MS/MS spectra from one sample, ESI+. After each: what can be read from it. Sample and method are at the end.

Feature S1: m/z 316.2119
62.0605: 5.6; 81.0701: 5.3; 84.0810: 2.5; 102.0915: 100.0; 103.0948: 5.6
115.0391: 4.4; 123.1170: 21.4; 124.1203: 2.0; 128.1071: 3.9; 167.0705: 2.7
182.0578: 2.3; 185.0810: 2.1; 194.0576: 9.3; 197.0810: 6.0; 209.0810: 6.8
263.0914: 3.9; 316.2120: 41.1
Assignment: Likely formula C16H29NO5 ([M+H]+, ion C16H30NO5+). Confidence 0.79. RT = 97 s.
Structure candidates for C16H29NO5 [M+H]+, most likely first: CC1(C)CC(OC(=O)CCCC(=O)O)CC(C)(C)N1CCO (in silico) 13% | COC(=O)CCC(=O)OCCN1C(C)(C)CC(O)CC1(C)C 3% | not listed 84%
Peaks: 316.2120 C16H30NO5+ (precursor) | 123.1170 C9H15+ | 115.0391 C5H7O3+ | 102.0915 C5H12NO+ | 81.0701 C6H9+ | 62.0605 C2H8NO+

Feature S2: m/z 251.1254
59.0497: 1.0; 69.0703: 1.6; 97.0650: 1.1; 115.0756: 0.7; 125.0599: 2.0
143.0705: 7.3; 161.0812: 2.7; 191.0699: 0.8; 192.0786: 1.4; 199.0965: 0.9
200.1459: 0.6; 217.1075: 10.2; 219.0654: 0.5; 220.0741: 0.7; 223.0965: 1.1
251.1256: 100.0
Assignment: Ion formula probably C12H20NaO4+. Confidence 0.59. RT = 97 s.
Peaks: 251.1256 C12H20NaO4+ (precursor) | 199.0965 C10H15O4+ | 161.0812 C7H13O4+ | 143.0705 C7H11O3+ | 125.0599 C7H9O2+ | 115.0756 C6H11O2+ | 97.0650 C6H9O+ | 69.0703 C5H9+ | 59.0497 C3H7O+

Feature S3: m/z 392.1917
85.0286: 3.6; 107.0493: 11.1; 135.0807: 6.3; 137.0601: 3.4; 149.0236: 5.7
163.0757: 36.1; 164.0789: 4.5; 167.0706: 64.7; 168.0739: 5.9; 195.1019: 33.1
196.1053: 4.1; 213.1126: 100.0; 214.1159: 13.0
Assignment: Tentatively Dihydrosyringin, COc1cc(CCCO)cc(OC)c1OC1OC(CO)C(O)C(O)C1O or a related isomer (C17H26O9, [M+NH4]+). Confidence 0.62. RT = 97 s.
Structure candidates for C17H26O9 [M+NH4]+, most likely first: Dihydrosyringin, COc1cc(CCCO)cc(OC)c1OC1OC(CO)C(O)C(O)C1O 62% | not listed 38%
Peaks: 213.1126 C11H17O4+ | 195.1019 C11H15O3+ | 167.0706 C9H11O3+ | 163.0757 C10H11O2+ | 149.0236 C8H5O3+ | 135.0807 C9H11O+ | 107.0493 C7H7O+

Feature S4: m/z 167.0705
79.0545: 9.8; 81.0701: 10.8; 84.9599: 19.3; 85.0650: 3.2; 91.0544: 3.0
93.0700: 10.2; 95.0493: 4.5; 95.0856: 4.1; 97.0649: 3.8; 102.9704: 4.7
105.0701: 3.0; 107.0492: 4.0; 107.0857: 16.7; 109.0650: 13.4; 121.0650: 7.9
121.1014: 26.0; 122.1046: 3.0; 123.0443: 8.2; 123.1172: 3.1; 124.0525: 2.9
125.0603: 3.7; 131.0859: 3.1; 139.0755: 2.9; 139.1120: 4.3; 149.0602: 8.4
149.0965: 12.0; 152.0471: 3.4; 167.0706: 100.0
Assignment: Likely formula C9H10O3 ([M+H]+, ion C9H11O3+). Confidence 0.83. RT = 98 s.
Peaks: 167.0706 C9H11O3+ (precursor) | 152.0471 C8H8O3+• | 149.0602 C9H9O2+ | 139.0755 C8H11O2+ | 125.0603 C7H9O2+ | 124.0525 C7H8O2+• | 123.0443 C7H7O2+ | 121.0650 C8H9O+ | 109.0650 C7H9O+ | 107.0492 C7H7O+ | 105.0701 C8H9+ | 97.0649 C6H9O+ | 95.0856 C7H11+ | 95.0493 C6H7O+ | 93.0700 C7H9+ | 91.0544 C7H7+ | 85.0650 C5H9O+ | 81.0701 C6H9+ | 79.0545 C6H7+

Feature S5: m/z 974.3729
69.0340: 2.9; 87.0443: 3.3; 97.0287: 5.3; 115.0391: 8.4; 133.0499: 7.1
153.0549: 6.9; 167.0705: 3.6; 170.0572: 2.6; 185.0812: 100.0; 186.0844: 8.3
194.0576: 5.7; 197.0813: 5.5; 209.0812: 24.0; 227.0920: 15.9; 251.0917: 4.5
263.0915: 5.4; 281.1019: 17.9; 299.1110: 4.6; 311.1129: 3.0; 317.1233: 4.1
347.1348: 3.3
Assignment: Ion formula probably C40H64NO26+. Confidence 0.67. RT = 99 s.
Peaks: 317.1233 C14H21O8+ | 281.1019 C14H17O6+ | 263.0915 C14H15O5+ | 251.0917 C13H15O5+ | 227.0920 C11H15O5+ | 209.0812 C11H13O4+ | 197.0813 C10H13O4+ | 185.0812 C9H13O4+ | 153.0549 C8H9O3+ | 133.0499 C5H9O4+ | 115.0391 C5H7O3+ | 97.0287 C5H5O2+

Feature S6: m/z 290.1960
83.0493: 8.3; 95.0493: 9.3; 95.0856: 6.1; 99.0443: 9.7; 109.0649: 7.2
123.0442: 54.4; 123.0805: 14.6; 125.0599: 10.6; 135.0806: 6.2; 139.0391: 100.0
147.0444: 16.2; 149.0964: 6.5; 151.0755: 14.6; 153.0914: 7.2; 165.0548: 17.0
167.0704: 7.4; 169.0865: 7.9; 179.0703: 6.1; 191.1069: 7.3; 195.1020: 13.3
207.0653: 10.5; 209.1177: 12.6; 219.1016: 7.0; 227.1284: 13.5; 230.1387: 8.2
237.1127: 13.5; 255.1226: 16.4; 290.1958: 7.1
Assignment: Ion formula probably C14H28NO5+. A better scan would help confirm this. Confidence 0.72. RT = 100 s.
Peaks: 290.1958 C14H28NO5+ (precursor) | 230.1387 C11H20NO4+ | 227.1284 C12H19O4+ | 209.1177 C12H17O3+ | 195.1020 C11H15O3+ | 191.1069 C12H15O2+ | 153.0914 C9H13O2+ | 151.0755 C9H11O2+ | 149.0964 C10H13O+ | 147.0444 C9H7O2+ | 139.0391 C7H7O3+ | 135.0806 C9H11O+ | 125.0599 C7H9O2+ | 123.0442 C7H7O2+ | 109.0649 C7H9O+ | 99.0443 C5H7O2+ | 95.0856 C7H11+ | 95.0493 C6H7O+ | 83.0493 C5H7O+

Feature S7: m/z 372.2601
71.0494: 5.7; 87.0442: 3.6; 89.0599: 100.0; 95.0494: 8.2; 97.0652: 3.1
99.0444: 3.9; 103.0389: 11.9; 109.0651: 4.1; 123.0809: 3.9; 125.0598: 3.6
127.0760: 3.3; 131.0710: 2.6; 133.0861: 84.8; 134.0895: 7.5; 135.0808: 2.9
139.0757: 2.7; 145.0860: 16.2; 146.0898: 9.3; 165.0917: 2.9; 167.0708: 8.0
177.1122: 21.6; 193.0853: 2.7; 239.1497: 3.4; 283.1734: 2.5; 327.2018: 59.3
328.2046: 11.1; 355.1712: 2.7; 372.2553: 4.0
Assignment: Likely formula C16H34O8 ([M+NH4]+, ion C16H38NO8+). Confidence 0.84. RT = 101 s.
Structure candidates for C16H34O8 [M+NH4]+, most likely first: CCOCCOCCOCCOCCOCCOCCOCCO 30% | CCC(O)COCCOCCOCCOCCOCCOCCO 5% | not listed 65%
Peaks: 327.2018 C14H31O8+ | 177.1122 C8H17O4+ | 167.0708 C9H11O3+ | 145.0860 C7H13O3+ | 133.0861 C6H13O3+ | 109.0651 C7H9O+ | 103.0389 C4H7O3+ | 95.0494 C6H7O+ | 89.0599 C4H9O2+ | 71.0494 C4H7O+

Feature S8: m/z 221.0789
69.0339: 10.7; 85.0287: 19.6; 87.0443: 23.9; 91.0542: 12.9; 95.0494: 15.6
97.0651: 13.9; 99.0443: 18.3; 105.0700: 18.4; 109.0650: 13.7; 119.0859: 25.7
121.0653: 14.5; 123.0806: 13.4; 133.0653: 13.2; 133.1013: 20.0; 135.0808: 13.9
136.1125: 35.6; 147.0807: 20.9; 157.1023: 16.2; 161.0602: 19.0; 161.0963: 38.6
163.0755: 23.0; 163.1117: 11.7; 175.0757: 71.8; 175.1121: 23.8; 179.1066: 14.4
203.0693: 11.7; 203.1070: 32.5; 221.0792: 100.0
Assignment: Likely formula C10H14O4 ([M+Na]+, ion C10H14NaO4+). A better scan would help confirm this. Confidence 0.73. RT = 102 s.
Peaks: 221.0792 C10H14NaO4+ (precursor) | 203.0693 C10H12NaO3+ | 163.0755 C10H11O2+ | 161.0602 C10H9O2+ | 147.0807 C10H11O+ | 135.0808 C9H11O+ | 133.0653 C9H9O+ | 121.0653 C8H9O+ | 119.0859 C9H11+ | 109.0650 C7H9O+ | 105.0700 C8H9+ | 99.0443 C5H7O2+ | 97.0651 C6H9O+ | 95.0494 C6H7O+ | 91.0542 C7H7+ | 87.0443 C4H7O2+ | 85.0287 C4H5O2+ | 69.0339 C4H5O+

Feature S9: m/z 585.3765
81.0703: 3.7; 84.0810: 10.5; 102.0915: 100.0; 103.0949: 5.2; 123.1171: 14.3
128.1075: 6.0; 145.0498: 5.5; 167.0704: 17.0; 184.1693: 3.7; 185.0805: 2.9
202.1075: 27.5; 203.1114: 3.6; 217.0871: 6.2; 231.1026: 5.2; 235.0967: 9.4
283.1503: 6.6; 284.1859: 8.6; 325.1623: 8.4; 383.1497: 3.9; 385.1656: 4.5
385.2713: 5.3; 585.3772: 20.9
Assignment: Likely formula C30H52N2O9 ([M+H]+, ion C30H53N2O9+). A better scan would help confirm this. Confidence 0.70. RT = 103 s.
Structure candidates for C30H52N2O9 [M+H]+, most likely first: CC1(C)CC(O)CC(C)(C)N1CCOC(=O)CCC(=O)OC1CC(C)(C)N(CCOC(=O)CCC(=O)O)C(C)(C)C1 (in silico) 10% | not listed 90%
Peaks: 585.3772 C30H53N2O9+ (precursor) | 385.2713 C20H37N2O5+ | 325.1623 C12H25N2O8+ | 284.1859 C15H26NO4+ | 235.0967 C13H15O4+ | 231.1026 C14H15O3+ | 217.0871 C13H13O3+ | 202.1075 C9H16NO4+ | 167.0704 C9H11O3+ | 145.0498 C6H9O4+ | 128.1075 C7H14NO+ | 123.1171 C9H15+ | 102.0915 C5H12NO+ | 84.0810 C5H10N+

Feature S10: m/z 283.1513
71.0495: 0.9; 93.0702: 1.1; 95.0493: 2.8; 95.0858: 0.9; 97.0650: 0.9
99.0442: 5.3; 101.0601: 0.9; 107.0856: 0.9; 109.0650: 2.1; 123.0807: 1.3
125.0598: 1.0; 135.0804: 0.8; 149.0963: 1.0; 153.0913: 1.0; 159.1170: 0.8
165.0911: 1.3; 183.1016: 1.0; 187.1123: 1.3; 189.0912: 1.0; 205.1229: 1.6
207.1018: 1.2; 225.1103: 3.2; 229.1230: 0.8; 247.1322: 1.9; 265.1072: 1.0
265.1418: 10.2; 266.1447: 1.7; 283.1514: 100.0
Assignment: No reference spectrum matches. Tentative formulas, best first: C13H24NaO5+, score 0.57. The first would be C13H24O5 as [M+Na]+. Under C13H24NaO5+: assigned ions: 265.1418 C13H22NaO4+, 225.1103 C10H18NaO4+, 205.1229 C13H17O2+, 187.1123 C13H15O+, 183.1016 C10H15O3+, 165.0911 C10H13O2+, 159.1170 C12H15+, 153.0913 C9H13O2+, 149.0963 C10H13O+, 135.0804 C9H11O+, 125.0598 C7H9O2+, 109.0650 C7H9O+, 107.0856 C8H11+, 101.0601 C5H9O2+, 99.0442 C5H7O2+, 97.0650 C6H9O+, 95.0858 C7H11+, 95.0493 C6H7O+, 93.0702 C7H9+, 71.0495 C4H7O+. Mass differences fit H2O to 265.1418. RT = 103 s

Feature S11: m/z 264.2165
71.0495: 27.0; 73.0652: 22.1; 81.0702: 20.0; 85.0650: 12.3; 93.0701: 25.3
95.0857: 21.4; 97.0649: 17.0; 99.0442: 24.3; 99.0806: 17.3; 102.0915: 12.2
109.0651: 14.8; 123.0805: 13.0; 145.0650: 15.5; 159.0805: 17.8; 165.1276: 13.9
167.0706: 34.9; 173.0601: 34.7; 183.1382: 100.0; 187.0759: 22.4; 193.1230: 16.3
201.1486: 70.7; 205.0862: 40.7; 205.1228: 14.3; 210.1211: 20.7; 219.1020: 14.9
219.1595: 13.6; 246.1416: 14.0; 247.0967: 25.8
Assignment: Likely formula C13H26O4 ([M+NH4]+, ion C13H30NO4+). Confidence 0.73. RT = 104 s.
Peaks: 219.1595 C11H23O4+ | 201.1486 C11H21O3+ | 183.1382 C11H19O2+ | 165.1276 C11H17O+ | 109.0651 C7H9O+ | 99.0806 C6H11O+ | 99.0442 C5H7O2+ | 97.0649 C6H9O+ | 95.0857 C7H11+ | 93.0701 C7H9+ | 85.0650 C5H9O+ | 81.0702 C6H9+ | 73.0652 C4H9O+ | 71.0495 C4H7O+

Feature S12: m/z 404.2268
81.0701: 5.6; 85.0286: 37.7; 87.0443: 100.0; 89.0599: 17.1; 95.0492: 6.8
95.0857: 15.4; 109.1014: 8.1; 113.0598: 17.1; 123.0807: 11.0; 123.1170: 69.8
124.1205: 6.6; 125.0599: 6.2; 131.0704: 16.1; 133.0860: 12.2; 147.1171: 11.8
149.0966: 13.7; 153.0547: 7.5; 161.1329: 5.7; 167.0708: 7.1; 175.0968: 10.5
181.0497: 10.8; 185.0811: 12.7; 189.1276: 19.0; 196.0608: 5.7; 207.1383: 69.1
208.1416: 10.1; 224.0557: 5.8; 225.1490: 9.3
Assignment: Tentatively CC(=O)C=C(O)C1=C(C)CC(OC2OC(CO)C(O)C(O)C2O)CC1(C)C or a related isomer (C19H30O8, [M+NH4]+). Class: Prenol lipids. Confidence 0.50. RT = 104 s.
Structure candidates for C19H30O8 [M+NH4]+, most likely first: CC(=O)C=C(O)C1=C(C)CC(OC2OC(CO)C(O)C(O)C2O)CC1(C)C 30% | CC(=O)C=CC12OC1(C)CC(OC1OC(CO)C(O)C(O)C1O)CC2(C)C 5% | Citroside A, CC(=O)C=C=C1C(C)(C)CC(O)CC1(C)OC1OC(CO)C(O)C(O)C1O 4% | not listed 61%
Peaks: 225.1490 C13H21O3+ | 207.1383 C13H19O2+ | 196.0608 C9H10NO4+ | 189.1276 C13H17O+ | 185.0811 C9H13O4+ | 181.0497 C9H9O4+ | 175.0968 C8H15O4+ | 167.0708 C9H11O3+ | 161.1329 C12H17+ | 153.0547 C8H9O3+ | 149.0966 C10H13O+ | 147.1171 C11H15+ | 133.0860 C6H13O3+ | 131.0704 C6H11O3+ | 125.0599 C7H9O2+ | 123.1170 C9H15+ | 113.0598 C6H9O2+ | 109.1014 C8H13+ | 95.0857 C7H11+ | 95.0492 C6H7O+ | 89.0599 C4H9O2+ | 87.0443 C4H7O2+ | 85.0286 C4H5O2+ | 81.0701 C6H9+

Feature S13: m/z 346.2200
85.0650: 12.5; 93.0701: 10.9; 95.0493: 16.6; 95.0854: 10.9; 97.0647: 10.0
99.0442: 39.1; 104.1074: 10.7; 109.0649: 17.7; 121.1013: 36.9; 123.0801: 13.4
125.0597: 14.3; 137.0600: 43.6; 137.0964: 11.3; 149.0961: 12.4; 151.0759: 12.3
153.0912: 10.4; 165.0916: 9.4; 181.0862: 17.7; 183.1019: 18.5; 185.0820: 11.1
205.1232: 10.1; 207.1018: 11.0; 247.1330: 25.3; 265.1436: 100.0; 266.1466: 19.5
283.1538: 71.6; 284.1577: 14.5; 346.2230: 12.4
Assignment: Ion formula probably C17H32NO6+. Confidence 0.59. RT = 104 s.
Peaks: 346.2230 C17H32NO6+ (precursor) | 283.1538 C15H23O5+ | 265.1436 C15H21O4+ | 247.1330 C15H19O3+ | 185.0820 C9H13O4+ | 183.1019 C10H15O3+ | 181.0862 C10H13O3+ | 165.0916 C10H13O2+ | 153.0912 C9H13O2+ | 151.0759 C9H11O2+ | 149.0961 C10H13O+ | 137.0964 C9H13O+ | 137.0600 C8H9O2+ | 125.0597 C7H9O2+ | 109.0649 C7H9O+ | 99.0442 C5H7O2+ | 97.0647 C6H9O+ | 95.0854 C7H11+ | 95.0493 C6H7O+ | 93.0701 C7H9+ | 85.0650 C5H9O+

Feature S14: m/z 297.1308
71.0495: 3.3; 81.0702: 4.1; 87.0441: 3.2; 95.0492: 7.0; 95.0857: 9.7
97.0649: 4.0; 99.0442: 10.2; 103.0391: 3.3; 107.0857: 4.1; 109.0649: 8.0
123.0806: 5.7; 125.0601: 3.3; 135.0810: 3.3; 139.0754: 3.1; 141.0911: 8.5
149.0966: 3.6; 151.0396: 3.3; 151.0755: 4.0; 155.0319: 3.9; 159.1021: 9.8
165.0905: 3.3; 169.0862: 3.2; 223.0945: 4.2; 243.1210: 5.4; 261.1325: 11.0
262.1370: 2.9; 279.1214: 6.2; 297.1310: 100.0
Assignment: Likely formula C13H22O6 ([M+Na]+, ion C13H22NaO6+). Confidence 0.81. RT = 104 s.
Peaks: 297.1310 C13H22NaO6+ (precursor) | 279.1214 C13H20NaO5+ | 243.1210 C10H20NaO5+ | 223.0945 C10H16NaO4+ | 169.0862 C9H13O3+ | 165.0905 C10H13O2+ | 159.1021 C8H15O3+ | 155.0319 C5H8NaO4+ | 151.0755 C9H11O2+ | 151.0396 C8H7O3+ | 149.0966 C10H13O+ | 141.0911 C8H13O2+ | 139.0754 C8H11O2+ | 135.0810 C9H11O+ | 125.0601 C7H9O2+ | 109.0649 C7H9O+ | 107.0857 C8H11+ | 103.0391 C4H7O3+ | 99.0442 C5H7O2+ | 97.0649 C6H9O+ | 95.0857 C7H11+ | 95.0492 C6H7O+ | 87.0441 C4H7O2+ | 81.0702 C6H9+ | 71.0495 C4H7O+

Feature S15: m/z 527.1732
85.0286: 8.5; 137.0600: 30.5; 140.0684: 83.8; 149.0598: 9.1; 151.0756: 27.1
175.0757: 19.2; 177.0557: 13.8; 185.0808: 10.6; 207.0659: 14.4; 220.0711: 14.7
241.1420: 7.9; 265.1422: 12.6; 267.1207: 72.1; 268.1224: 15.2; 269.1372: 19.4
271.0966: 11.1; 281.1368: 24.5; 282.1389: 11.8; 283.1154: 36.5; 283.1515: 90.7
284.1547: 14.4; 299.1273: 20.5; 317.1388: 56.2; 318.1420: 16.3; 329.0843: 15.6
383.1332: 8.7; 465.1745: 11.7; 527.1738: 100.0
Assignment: Ion formula probably C22H32NaO13+. Confidence 0.67. RT = 105 s.
Peaks: 527.1738 C22H32NaO13+ (precursor) | 465.1745 C21H30NaO10+ | 329.0843 C12H18NaO9+ | 317.1388 C18H21O5+ | 299.1273 C16H20NaO4+ | 283.1515 C13H24NaO5+ | 283.1154 C12H20NaO6+ | 281.1368 C13H22NaO5+ | 271.0966 C16H15O4+ | 267.1207 C12H20NaO5+ | 241.1420 C11H22NaO4+ | 220.0711 C10H13NaO4+• | 207.0659 C11H11O4+ | 185.0808 C9H13O4+ | 177.0557 C10H9O3+ | 175.0757 C11H11O2+ | 151.0756 C9H11O2+ | 149.0598 C9H9O2+ | 137.0600 C8H9O2+ | 85.0286 C4H5O2+

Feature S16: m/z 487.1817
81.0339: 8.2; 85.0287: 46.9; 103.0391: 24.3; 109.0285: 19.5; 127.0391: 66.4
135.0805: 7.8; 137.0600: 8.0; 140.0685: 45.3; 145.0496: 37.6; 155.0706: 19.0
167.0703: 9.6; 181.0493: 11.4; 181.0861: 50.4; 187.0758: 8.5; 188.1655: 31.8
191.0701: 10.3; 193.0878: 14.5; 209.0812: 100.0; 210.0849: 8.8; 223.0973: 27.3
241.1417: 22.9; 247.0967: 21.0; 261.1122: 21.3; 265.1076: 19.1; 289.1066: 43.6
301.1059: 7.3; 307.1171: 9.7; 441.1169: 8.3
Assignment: Likely formula C22H30O12 ([M+H]+, ion C22H31O12+). Confidence 0.87. RT = 106 s.
Peaks: 307.1171 C16H19O6+ | 289.1066 C16H17O5+ | 265.1076 C14H17O5+ | 261.1122 C15H17O4+ | 247.0967 C14H15O4+ | 223.0973 C12H15O4+ | 209.0812 C11H13O4+ | 191.0701 C11H11O3+ | 187.0758 C12H11O2+ | 181.0861 C10H13O3+ | 181.0493 C9H9O4+ | 167.0703 C9H11O3+ | 155.0706 C8H11O3+ | 145.0496 C6H9O4+ | 137.0600 C8H9O2+ | 135.0805 C9H11O+ | 127.0391 C6H7O3+ | 109.0285 C6H5O2+ | 103.0391 C4H7O3+ | 85.0287 C4H5O2+ | 81.0339 C5H5O+

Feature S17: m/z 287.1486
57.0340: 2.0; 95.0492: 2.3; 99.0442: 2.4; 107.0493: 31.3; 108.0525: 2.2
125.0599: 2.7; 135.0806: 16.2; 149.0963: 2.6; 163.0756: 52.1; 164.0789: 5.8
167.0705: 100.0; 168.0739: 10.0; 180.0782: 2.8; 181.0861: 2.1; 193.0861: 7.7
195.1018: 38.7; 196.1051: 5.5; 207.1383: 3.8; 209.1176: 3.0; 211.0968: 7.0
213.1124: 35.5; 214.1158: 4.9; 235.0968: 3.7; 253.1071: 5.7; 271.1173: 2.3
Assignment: Likely formula C14H22O6 ([M+H]+, ion C14H23O6+). Confidence 0.87. RT = 106 s.
Structure candidates for C14H22O6 [M+H]+, most likely first: COc1cc(CCCO)cc(OC)c1OC(CO)CO 14% | not listed 86%
Peaks: 253.1071 C13H17O5+ | 213.1124 C11H17O4+ | 211.0968 C11H15O4+ | 195.1018 C11H15O3+ | 193.0861 C11H13O3+ | 167.0705 C9H11O3+ | 135.0806 C9H11O+ | 107.0493 C7H7O+

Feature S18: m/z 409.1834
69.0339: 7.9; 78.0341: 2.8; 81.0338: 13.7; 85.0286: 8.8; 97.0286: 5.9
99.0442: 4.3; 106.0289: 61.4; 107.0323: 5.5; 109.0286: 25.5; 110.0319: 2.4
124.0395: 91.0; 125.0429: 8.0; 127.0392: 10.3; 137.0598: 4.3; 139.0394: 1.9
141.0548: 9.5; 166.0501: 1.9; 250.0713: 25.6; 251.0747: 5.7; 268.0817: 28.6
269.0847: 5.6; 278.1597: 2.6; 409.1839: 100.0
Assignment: Ion formula C16H34KO9+; adduct and structure open. Another ion of the same compound would help confirm this. Much of the strong signal is not assigned to this ion. RT = 106 s

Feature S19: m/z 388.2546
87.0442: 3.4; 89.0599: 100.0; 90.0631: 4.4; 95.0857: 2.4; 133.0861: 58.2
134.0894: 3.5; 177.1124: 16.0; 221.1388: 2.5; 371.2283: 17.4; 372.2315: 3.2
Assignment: Likely Octaethylene glycol, OCCOCCOCCOCCOCCOCCOCCOCCO (C16H34O9, [M+NH4]+). Class: Organooxygen compounds. Confidence 0.90. RT = 107 s.
Structure candidates for C16H34O9 [M+NH4]+, most likely first: Octaethylene glycol, OCCOCCOCCOCCOCCOCCOCCOCCO 90% | not listed 10%
Peaks: 371.2283 C16H35O9+ | 177.1124 C8H17O4+ | 133.0861 C6H13O3+ | 89.0599 C4H9O2+

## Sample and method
Organism or sample type: Homo sapiens
MS platform: Q Exactive
Material: arm skin swab
Extract: ethanol-water (9:1)
Method: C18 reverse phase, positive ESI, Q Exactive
Time: day 1
Keywords: SEED, untargeted metabolomics, fecal
MassIVE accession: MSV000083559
